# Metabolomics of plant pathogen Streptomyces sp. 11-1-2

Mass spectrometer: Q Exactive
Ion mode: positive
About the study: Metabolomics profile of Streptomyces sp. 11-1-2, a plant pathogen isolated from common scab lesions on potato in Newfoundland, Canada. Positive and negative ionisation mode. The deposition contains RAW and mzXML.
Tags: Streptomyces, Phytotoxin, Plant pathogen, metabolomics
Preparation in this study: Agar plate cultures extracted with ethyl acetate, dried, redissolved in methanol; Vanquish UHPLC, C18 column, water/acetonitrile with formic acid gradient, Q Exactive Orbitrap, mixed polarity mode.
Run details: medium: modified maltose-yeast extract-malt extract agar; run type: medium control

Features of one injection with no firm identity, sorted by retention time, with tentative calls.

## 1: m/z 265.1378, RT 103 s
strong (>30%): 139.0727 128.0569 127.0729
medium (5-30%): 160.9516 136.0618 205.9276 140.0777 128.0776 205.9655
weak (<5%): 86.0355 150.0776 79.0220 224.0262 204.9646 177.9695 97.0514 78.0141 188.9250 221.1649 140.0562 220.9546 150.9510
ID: [M+H]+ of C7H12N12; best candidate, uncertain: Nc1nc(N)nc(NCNc2nc(N)nc(N)n2)n1. (p = 0.60).
Ranked candidates for C7H12N12 [M+H]+: Nc1nc(N)nc(NCNc2nc(N)nc(N)n2)n1: 0.60 | something else: 0.40

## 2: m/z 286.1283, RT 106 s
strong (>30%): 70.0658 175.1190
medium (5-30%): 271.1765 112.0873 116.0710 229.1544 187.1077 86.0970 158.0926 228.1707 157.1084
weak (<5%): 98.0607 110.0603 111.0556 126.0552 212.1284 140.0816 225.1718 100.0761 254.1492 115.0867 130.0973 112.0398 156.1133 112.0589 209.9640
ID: Ion formula probably C13H20NO6+. This spectrum alone may not be enough to confirm it. (p = 0.59).
Peak assignments: 70.0658 C4H8N+ | 86.0970 C5H12N+ | 98.0607 C5H8NO+ (loss of C8H12O5) | 110.0603 C6H8NO+ (loss of C7H12O5) | 116.0710 C5H10NO2+ (loss of C8H10O4)

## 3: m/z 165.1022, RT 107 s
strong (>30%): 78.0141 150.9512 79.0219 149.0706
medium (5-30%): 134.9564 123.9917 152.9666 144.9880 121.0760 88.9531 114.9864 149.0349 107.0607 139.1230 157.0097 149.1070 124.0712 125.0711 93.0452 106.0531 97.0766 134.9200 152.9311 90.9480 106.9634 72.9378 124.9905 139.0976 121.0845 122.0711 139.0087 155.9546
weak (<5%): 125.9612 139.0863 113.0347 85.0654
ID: Ion formula probably C9H13N2O+. Much of the strong signal is not assigned to this ion.

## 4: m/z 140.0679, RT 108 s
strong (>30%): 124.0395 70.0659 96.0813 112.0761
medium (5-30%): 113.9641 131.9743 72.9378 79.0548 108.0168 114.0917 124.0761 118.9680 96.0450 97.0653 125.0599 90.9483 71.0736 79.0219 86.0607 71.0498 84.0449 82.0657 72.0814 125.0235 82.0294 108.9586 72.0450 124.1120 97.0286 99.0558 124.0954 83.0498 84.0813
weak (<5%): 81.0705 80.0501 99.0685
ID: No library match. Formula: undetermined. By mass alone: 99.0558 C4H7N2O+, 96.0450 C5H6NO+, 86.0607 C4H8NO+, 84.0813 C5H10N+, 84.0449 C4H6NO+, 79.0548 C6H7+, 72.0814 C4H10N+, 72.0450 C3H6NO+, 71.0498 C4H7O+.

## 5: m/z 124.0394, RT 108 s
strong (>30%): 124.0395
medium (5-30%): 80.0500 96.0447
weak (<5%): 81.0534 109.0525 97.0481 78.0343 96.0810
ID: Tentatively nicotinic acid, O=C(O)c1cccnc1 or a related isomer (C6H5NO2, [M+H]+). Likely class: Pyridines and derivatives. (p = 0.68).
Peak assignments: 78.0343 C5H4N+ (loss of CH2O2) | 80.0500 C5H6N+ (loss of CO2) | 96.0447 C5H6NO+ (loss of CO) | 124.0395 C6H6NO2+ precursor
Ranked candidates for C6H5NO2 [M+H]+: nicotinic acid, O=C(O)c1cccnc1: 0.43 | something else: 0.57

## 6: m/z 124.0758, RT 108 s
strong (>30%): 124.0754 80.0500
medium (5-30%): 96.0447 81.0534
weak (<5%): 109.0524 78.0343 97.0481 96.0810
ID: Likely formula C7H9NO ([M+H]+, ion C7H10NO+). (p = 0.88).
Peak assignments: 78.0343 C5H4N+ (loss of C2H6O) | 80.0500 C5H6N+ (loss of C2H4O) | 96.0447 C5H6NO+ (loss of C2H4) | 96.0810 C6H10N+ (loss of CO) | 109.0524 C6H7NO+• | 124.0754 C7H10NO+ precursor

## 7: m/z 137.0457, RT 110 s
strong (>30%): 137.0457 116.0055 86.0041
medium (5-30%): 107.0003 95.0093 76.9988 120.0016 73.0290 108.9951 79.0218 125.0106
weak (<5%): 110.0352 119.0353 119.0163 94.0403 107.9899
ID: Likely formula C5H4N4O ([M+H]+, ion C5H5N4O+). Much of the strong signal is not assigned to this ion.

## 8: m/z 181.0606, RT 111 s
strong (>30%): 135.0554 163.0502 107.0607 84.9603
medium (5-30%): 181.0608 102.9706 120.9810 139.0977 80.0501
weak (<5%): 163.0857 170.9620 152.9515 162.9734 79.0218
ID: Likely formula C8H8N2O3 ([M+H]+, ion C8H9N2O3+). (p = 0.75).
Peak assignments: 80.0501 C5H6N+ (loss of C3H3NO3) | 107.0607 C6H7N2+ (loss of C2H2O3) | 135.0554 C7H7N2O+ (loss of CH2O2) | 163.0502 C8H7N2O2+ (loss of H2O) | 181.0608 C8H9N2O3+ precursor

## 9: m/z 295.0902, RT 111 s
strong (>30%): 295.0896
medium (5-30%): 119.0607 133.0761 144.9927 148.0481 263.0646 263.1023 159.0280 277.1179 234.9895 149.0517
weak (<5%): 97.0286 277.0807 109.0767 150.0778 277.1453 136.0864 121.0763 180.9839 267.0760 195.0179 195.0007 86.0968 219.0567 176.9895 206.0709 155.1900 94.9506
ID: The ion at 148.0481 would be the monomer if this is a proton-bound dimer. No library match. Formula: undetermined. Precursor loses H2O to 277.0807, CH4O to 263.0646. By mass alone: 150.0778 C6H8N5+, 133.0761 C8H9N2+, 121.0763 C7H9N2+, 119.0607 C7H7N2+, 109.0767 C6H9N2+, 97.0286 C5H5O2+, 86.0968 C5H12N+. Possible markers: 86.0968 (leucine or isoleucine immonium).

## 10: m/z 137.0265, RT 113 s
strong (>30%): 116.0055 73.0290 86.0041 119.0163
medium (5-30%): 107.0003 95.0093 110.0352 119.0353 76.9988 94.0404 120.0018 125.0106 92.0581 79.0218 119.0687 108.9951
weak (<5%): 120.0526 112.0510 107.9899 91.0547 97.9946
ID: Ion formula probably C4H9O3S+.

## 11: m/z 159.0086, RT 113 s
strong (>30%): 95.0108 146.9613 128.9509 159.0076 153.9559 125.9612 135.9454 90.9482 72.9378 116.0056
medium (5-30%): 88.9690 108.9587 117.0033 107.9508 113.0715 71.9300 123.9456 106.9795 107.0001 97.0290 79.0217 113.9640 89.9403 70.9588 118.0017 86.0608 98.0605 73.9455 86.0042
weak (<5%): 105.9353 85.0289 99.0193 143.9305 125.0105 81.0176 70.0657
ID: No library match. Formula: undetermined. By mass alone: 97.0290 C5H5O2+.

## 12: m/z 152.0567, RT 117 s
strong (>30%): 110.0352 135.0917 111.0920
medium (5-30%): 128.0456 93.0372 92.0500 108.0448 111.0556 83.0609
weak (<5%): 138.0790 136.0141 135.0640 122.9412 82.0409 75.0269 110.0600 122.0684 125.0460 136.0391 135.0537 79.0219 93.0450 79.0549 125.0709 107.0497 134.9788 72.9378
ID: Composition C5H6N5O+; not identified further. Much of the strong signal is not assigned to this ion.

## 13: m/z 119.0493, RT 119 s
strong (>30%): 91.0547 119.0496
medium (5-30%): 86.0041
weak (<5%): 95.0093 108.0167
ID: Tentatively Phenylacetic acid, O=C(O)Cc1ccccc1 or a related isomer (C8H8O2, [M+H-H2O]+). (p = 0.52).
Peak assignments: 91.0547 C7H7+ (loss of CO) | 119.0496 C8H7O+ precursor
Ranked candidates for C8H8O2 [M+H-H2O]+: Phenylacetic acid, O=C(O)Cc1ccccc1: 0.27 | something else: 0.73

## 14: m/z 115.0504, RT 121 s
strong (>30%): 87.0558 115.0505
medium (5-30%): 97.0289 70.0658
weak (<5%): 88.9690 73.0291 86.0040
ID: Likely formula C4H6N2O2 ([M+H]+, ion C4H7N2O2+). (p = 0.88).
Peak assignments: 87.0558 C3H7N2O+ (loss of CO) | 115.0505 C4H7N2O2+ precursor

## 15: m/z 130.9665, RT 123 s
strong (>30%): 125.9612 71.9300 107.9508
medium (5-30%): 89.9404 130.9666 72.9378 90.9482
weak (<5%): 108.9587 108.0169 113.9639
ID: Likely inorganic or metal-containing ion. (p = 0.80)
